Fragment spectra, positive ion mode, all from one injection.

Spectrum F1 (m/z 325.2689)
95.0844	27 "C7H11+";
97.1002	19 "C7H13+";
107.0843	18 "C8H11+";
121.1001	25 "C9H13+";
209.1534	16 "C13H21O2+";
223.1696	17 "C14H23O2+";
237.1844	24 "C15H25O2+ (loss of C5H12O)";
251.2004	18 "C16H27O2+ (loss of C4H10O)";
307.2625	100 "C20H35O2+ (loss of H2O)";
308.2667	18
Result: Best ion formula, uncertain: C20H37O3+. RT = 726 s

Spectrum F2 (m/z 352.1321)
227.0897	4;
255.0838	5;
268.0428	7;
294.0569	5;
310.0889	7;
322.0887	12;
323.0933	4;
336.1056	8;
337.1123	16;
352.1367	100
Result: Tentative formulas, best first: C13H26N3O4S2+ 0.10. RT = 666 s

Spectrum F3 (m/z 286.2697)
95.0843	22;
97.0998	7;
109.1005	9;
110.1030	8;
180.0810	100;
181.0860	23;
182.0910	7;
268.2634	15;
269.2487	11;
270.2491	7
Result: Best ion formula, uncertain: C17H36NO2+. Much of the strong signal is not assigned to this ion. RT = 670 s

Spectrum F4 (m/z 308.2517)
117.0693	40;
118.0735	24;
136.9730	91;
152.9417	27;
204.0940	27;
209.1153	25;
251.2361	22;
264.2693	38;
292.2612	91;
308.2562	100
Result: Best ion formula, uncertain: C17H35NNaO2+. Another ion of the same compound would help confirm this. Much of the strong signal is not assigned to this ion. RT = 673 s

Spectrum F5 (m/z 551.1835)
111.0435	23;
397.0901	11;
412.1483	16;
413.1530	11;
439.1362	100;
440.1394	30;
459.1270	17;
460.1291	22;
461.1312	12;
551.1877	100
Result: Tentative formulas, best first: C28H32NaO10+ 0.10; C25H31N2O12+ 0.09. RT = 731 s

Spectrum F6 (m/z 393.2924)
149.0227	100 "C8H5O3+";
150.0257	6;
175.0331	17;
182.1889	2;
195.1217	2;
281.1721	8 "C16H25O4+";
329.2420	3;
389.3015	2;
390.3134	3
Result: Best ion formula, uncertain: C24H41O4+. This scan alone may not settle the call. RT = 863 s

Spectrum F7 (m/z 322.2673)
95.0842	37 "C7H11+";
107.0850	19 "C8H11+";
109.0999	21 "C8H13+";
121.1008	21 "C9H13+";
209.1530	16 "C13H21O2+";
223.1690	18 "C14H23O2+ (loss of C6H13N)";
237.1847	22 "C15H25O2+ (loss of C5H11N)";
251.2009	19 "C16H27O2+ (loss of C4H9N)";
307.2630	100;
308.2668	17
Result: Best ion formula, uncertain: C20H36NO2+. RT = 720 s

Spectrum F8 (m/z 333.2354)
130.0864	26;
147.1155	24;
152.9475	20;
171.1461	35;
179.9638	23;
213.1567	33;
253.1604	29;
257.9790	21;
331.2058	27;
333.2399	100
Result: Composition C19H34NaO3+; not identified further. Another ion of the same compound would help confirm this. Much of the strong signal is not assigned to this ion. RT = 696 s

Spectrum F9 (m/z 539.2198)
111.0432	6 "C6H7O2+";
173.0419	46 "C11H9S+";
174.0454	6;
213.0913	7;
243.0472	100 "C14H11O2S+";
244.0508	16;
255.1370	8;
285.0938	52 "C17H17O2S+";
286.0982	9;
539.2235	5 "C34H35O4S+ precursor"
Result: Best ion formula, uncertain: C34H35O4S+. RT = 715 s

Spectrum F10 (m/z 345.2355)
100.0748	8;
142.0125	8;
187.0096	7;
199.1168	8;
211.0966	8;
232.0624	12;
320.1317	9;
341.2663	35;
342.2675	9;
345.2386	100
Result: Best ion formula, uncertain: C20H34NaO3+. Another ion of the same compound would help confirm this. RT = 707 s

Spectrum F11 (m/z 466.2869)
95.0845	7 "C7H11+";
97.1005	4 "C7H13+";
98.9837	4 "H4O4P+";
109.1009	4 "C8H13+";
155.0087	6 "C3H8O5P+";
173.0219	4;
216.0631	4;
294.2789	13 "C19H36NO+";
325.2736	100 "C20H37O3+";
326.2769	23
Result: A weak lead: LPE 17:1, C22H44NO7P, [M+H]+. RT = 629 s

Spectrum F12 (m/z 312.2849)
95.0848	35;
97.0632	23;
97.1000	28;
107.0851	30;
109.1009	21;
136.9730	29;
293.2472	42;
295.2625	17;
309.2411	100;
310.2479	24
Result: Composition C19H38NO2+; not identified further. This scan alone may not settle the call. Much of the strong signal is not assigned to this ion. RT = 692 s

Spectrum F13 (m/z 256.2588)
100.0748	16 "C5H10NO+";
102.0901	100 "C5H12NO+";
116.1059	81 "C6H14NO+";
130.1228	17 "C7H16NO+";
144.1393	7 "C8H18NO+";
156.0793	6;
167.0732	28;
175.9933	6;
184.0159	7;
238.2568	7
Result: C16H34NO+; most likely C16H33NO as [M+H]+. No structure assigned. RT = 718 s.
Ranked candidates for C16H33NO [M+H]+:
- N,N-dimethyltetradecanamide, CCCCCCCCCCCCCC(=O)N(C)C, p=0.19
- not listed, p=0.81

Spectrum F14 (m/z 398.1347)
101.0020	7;
328.0982	13 "C18H18NO3S+ (loss of C4H6O)";
355.0837	39;
355.1196	10;
356.0897	36 "C19H18NO4S+ (loss of C3H6)";
366.1108	32 "C21H20NO3S+ (loss of CH4O)";
367.1176	9;
381.1176	8 "C22H21O4S+ (loss of NH3)";
381.1366	13;
398.1393	100 "C22H24NO4S+ precursor"
Result: Best ion formula, uncertain: C22H24NO4S+. Another ion of the same compound would help confirm this. RT = 607 s

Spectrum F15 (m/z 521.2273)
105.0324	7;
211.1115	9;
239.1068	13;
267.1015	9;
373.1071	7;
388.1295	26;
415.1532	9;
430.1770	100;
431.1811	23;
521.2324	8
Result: Tentative formulas, best first: C34H33O5+ 0.11. RT = 665 s

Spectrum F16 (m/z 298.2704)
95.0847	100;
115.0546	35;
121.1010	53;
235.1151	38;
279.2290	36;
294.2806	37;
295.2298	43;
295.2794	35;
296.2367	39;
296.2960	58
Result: Best ion formula, uncertain: C18H36NO2+. Much of the strong signal is not assigned to this ion. RT = 667 s

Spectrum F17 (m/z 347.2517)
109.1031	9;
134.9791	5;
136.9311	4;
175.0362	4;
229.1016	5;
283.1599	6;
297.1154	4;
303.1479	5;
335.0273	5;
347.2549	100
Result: Best ion formula, uncertain: C20H36NaO3+. Another ion of the same compound would help confirm this. RT = 723 s

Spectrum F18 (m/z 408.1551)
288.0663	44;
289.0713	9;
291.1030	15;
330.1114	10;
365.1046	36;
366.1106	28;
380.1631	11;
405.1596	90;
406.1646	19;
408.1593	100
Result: Mass differences fit CO to 380.1631, C3H6 to 366.1106, C6H6 to 330.1114. RT = 670 s

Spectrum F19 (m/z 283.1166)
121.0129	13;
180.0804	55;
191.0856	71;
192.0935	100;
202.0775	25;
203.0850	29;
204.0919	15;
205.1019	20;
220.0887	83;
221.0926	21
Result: Likely calcium adduct ion: CaC11H24O4Na+. RT = 654 s

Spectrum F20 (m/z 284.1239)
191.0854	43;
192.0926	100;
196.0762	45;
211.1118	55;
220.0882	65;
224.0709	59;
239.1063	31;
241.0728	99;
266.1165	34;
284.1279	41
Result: Likely calcium adduct ion: CaC11H25O4Na+. RT = 608 s

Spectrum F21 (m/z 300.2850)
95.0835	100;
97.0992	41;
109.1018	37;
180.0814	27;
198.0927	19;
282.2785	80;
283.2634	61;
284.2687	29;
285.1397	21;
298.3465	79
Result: Best ion formula, uncertain: C18H38NO2+. Much of the strong signal is not assigned to this ion. RT = 718 s

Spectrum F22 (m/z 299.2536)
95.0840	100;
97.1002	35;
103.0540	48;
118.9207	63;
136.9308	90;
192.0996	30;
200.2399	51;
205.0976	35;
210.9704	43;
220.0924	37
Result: Best ion formula, uncertain: C18H35O3+. This scan alone may not settle the call. Much of the strong signal is not assigned to this ion. RT = 599 s

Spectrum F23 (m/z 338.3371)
95.0844	60 "C7H11+";
97.0628	33 "C6H9O+";
97.1004	100 "C7H13+";
100.0744	48 "C5H10NO+";
109.1002	50 "C8H13+";
111.0799	50 "C7H11O+";
111.1161	65 "C8H15+";
114.0894	42 "C6H12NO+";
121.1007	46 "C9H13+";
135.1157	87 "C10H15+"
Result: Probably FA 22:1 amide, C22H43NO, as [M+H]+. RT = 873 s

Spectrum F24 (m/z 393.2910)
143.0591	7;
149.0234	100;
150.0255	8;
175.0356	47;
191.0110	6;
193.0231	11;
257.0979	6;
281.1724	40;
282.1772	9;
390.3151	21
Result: Best ion formula, uncertain: C22H42NaO4+. RT = 892 s

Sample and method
Sample origin: Photorhabdus or Xenorhabdus
Mass spectrometer: impact
Preparation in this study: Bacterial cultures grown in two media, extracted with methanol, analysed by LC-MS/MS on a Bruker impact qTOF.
This injection: method: Bruker impact qTOF LC-MS/MS; material: bacterial culture extract; extract: methanol
Title: PhotoXeno Thai screen
Tags: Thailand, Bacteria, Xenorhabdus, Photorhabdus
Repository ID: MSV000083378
